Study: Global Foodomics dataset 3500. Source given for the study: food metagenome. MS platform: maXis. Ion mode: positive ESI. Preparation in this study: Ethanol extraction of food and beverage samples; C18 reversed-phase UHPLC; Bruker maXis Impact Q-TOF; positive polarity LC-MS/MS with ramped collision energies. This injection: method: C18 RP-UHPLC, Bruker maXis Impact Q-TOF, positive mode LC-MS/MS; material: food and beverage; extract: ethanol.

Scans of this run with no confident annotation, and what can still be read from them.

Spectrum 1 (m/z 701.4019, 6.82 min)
209.0807[58] [C11H13O4+]
299.2006[64] [C20H27O2+]
345.2063[198] [C21H29O4+]
355.1861[154] [C20H28NaO4+]
357.1523[89] [C15H26NaO8+]
357.2036[320] [C20H30NaO4+]
358.2101[80]
367.1880[999] [C21H28NaO4+]
368.1905[292]
369.1906[46]
Call: Ion formula probably C41H58NaO8+.

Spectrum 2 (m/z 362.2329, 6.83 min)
203.1083[112]
205.1219[426] [C13H17O2+]
219.1376[98] [C14H19O2+]
225.1291[105]
229.1207[88]
245.1548[292]
257.1527[243] [C17H21O2+]
299.2007[999] [C20H27O2+]
300.2039[217]
345.2063[181] [C21H29O4+]
Call: Likely formula C21H28O4 ([M+NH4]+, ion C21H32NO4+).
Possible structures for C21H28O4 [M+NH4]+ (probability): Triptobenzene H, COc1c(C(C)C)cc(O)c2c1CCC1C(C)=C(C(=O)O)CCC21C (39%) | COc1cc2c(c(O)c1C(C)C)CCC1C(C)=C(C(=O)O)CCC21C (10%) | COc1c(C(C)C)cc2c(c1O)C13CCC(OC1=O)C(C)(C)C3CC2 (6%) | COc1c(C(C)C)cc2c(c1O)CC13CCCC(C)(C(=O)O1)C3CC2 (5%) | other (40%)

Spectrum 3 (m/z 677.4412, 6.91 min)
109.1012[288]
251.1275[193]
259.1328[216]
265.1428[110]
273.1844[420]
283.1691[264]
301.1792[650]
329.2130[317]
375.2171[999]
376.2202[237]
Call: Low-mass fragments fit 109.1012 C8H13+. Candidate ion formulas, none certain: C37H66NaO7S+ (score 0.20, explains 97%).

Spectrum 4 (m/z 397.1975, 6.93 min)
107.0832[125]
113.0597[145] [C6H9O2+]
123.0414[181] [C5H8NaO2+]
123.0800[81] [C8H11O+]
137.0919[81]
179.0674[129] [C8H12NaO3+]
193.0843[100] [C9H14NaO3+]
197.0758[90]
209.0759[179]
397.1995[999] [C22H30NaO5+ (precursor)]
Call: Ion formula probably C22H30NaO5+. A better scan would help confirm this.

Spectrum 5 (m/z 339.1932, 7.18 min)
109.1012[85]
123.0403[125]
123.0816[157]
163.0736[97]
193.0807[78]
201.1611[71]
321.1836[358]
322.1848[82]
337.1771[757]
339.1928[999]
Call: Likely formula C20H28O3 ([M+Na]+, ion C20H28NaO3+).

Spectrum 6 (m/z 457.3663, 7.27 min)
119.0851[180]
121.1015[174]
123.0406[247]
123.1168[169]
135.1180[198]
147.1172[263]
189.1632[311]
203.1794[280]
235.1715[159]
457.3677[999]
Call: Composition C30H49O3+; not identified further.

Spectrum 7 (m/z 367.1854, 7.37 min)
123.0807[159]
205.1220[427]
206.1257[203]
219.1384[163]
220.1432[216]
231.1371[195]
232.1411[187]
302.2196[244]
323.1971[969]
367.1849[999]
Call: Low-mass fragments fit 123.0807 C8H11O+.

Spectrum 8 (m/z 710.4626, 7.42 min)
205.1221[91] [C13H17O2+]
219.1379[111] [C14H19O2+]
220.1410[16]
231.1385[22]
301.2164[999] [C20H29O2+]
302.2199[209]
303.2231[24]
323.1986[55]
347.2213[47] [C21H31O4+]
369.2039[691]
Call: [2M+NH4]+ of C21H30O4; a weak lead is COc1c(C(C)C)cc2c(c1O)C1(C(=O)O)CCCC(C)(C)C1CC2 or something close to it. Another ion of the same compound would help confirm this.

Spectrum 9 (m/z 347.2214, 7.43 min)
163.0754[207] [C10H11O2+]
177.0910[129] [C11H13O2+]
189.0907[124] [C12H13O2+]
205.1222[999] [C13H17O2+]
219.1378[590] [C14H19O2+]
231.1378[726] [C15H19O2+]
232.1418[124]
245.1525[126] [C16H21O2+]
259.1694[162] [C17H23O2+]
301.2158[210] [C20H29O2+]
Call: [M+H]+ of C21H30O4; a weak lead is COc1c(C(C)C)cc2c(c1O)C1(C(=O)O)CCCC(C)(C)C1CC2 or something close to it.
Possible structures for C21H30O4 [M+H]+ (probability): COc1c(C(C)C)cc2c(c1O)C1(C(=O)O)CCCC(C)(C)C1CC2 (21%) | COc1c(O)c(C(C)C)cc2c1C1(C(=O)O)CCCC(C)(C)C1CC2 (15%) | COC(=O)C12CCCC(C)(C)C1CCc1cc(C(C)C)c(O)c(O)c12 (13%) | 12-Hydroxy-11-methoxy-8,11,13-abietatrien-20-oic acid, CCCc1cc2c(c(OC)c1O)C1(C(=O)O)CCCC(C)(C)C1CC2 (9%) | CC(C)c1cc2c(c(O)c1O)C1(C(=O)O)CCCC(C)(C)C1(C)CC2 (4%) | other (38%)

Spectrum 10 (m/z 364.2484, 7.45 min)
205.1223[999] [C13H17O2+]
206.1233[150]
219.1377[730] [C14H19O2+]
220.1398[58]
231.1382[490] [C15H19O2+]
232.1402[89]
245.1560[99]
259.1661[114]
301.2165[573] [C20H29O2+]
302.2199[85]
Call: [M+NH4]+ of C21H30O4; a weak lead is COc1c(C(C)C)cc2c(c1O)C1(C(=O)O)CCCC(C)(C)C1CC2 or something close to it. Likely class: Prenol lipids.
Possible structures for C21H30O4 [M+NH4]+ (probability): COC(=O)C12CCCC(C)(C)C1CCc1cc(C(C)C)c(O)c(O)c12 (23%) | COc1c(C(C)C)cc2c(c1O)C1(C(=O)O)CCCC(C)(C)C1CC2 (16%) | COc1c(O)c(C(C)C)cc2c1C1(C(=O)O)CCCC(C)(C)C1CC2 (13%) | 12-Hydroxy-11-methoxy-8,11,13-abietatrien-20-oic acid, CCCc1cc2c(c(OC)c1O)C1(C(=O)O)CCCC(C)(C)C1CC2 (10%) | CC(C)c1cc2c(c(O)c1O)C1(C(=O)O)CCCC(C)(C)C1(C)CC2 (8%) | other (30%)

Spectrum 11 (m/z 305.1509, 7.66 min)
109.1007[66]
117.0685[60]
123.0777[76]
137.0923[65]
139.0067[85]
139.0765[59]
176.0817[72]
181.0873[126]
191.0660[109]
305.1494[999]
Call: Composition C19H22NaO2+; not identified further. Another ion of the same compound would help confirm this.

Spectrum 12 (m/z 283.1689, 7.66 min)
195.1155[391]
208.0879[338] [C15H12O+•]
223.1121[999] [C16H15O+]
224.1147[282]
225.0904[540] [C15H13O2+]
240.1149[714] [C16H16O2+•]
241.1204[464]
254.1304[271] [C17H18O2+•]
265.1588[413] [C19H21O+]
283.1690[413] [C19H23O2+ (precursor)]
Call: Tentatively Miltirone, CC(C)C1=Cc2ccc3c(c2C(=O)C1=O)CCCC3(C)C (C19H22O2, [M+H]+). Likely class: Prenol lipids.
Possible structures for C19H22O2 [M+H]+ (probability): Miltirone, CC(C)C1=Cc2ccc3c(c2C(=O)C1=O)CCCC3(C)C (61%) | other (39%)

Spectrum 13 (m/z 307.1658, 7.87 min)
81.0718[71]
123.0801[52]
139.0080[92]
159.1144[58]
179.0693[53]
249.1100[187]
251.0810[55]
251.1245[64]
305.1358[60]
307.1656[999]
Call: Composition C19H24NaO2+; not identified further. Another ion of the same compound would help confirm this.

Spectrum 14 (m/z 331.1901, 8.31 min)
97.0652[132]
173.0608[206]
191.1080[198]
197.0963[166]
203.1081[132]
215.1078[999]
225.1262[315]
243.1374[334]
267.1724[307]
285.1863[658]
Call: Low-mass fragments fit 97.0652 C6H9O+.

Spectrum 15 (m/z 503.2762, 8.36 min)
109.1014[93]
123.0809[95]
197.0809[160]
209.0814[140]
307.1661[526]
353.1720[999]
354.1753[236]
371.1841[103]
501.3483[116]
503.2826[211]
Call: Low-mass fragments fit 123.0809 C8H11O+, 109.1014 C8H13+.

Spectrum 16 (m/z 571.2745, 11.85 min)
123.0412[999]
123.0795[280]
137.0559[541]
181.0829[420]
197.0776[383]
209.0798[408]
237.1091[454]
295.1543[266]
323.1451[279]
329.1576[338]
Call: No confident match or formula.

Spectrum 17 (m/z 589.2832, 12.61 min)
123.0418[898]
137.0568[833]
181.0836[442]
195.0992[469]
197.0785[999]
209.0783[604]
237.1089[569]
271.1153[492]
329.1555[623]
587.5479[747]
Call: Candidate ion formulas, none certain: C26H46NaO13+ (score 0.10, explains 86%).
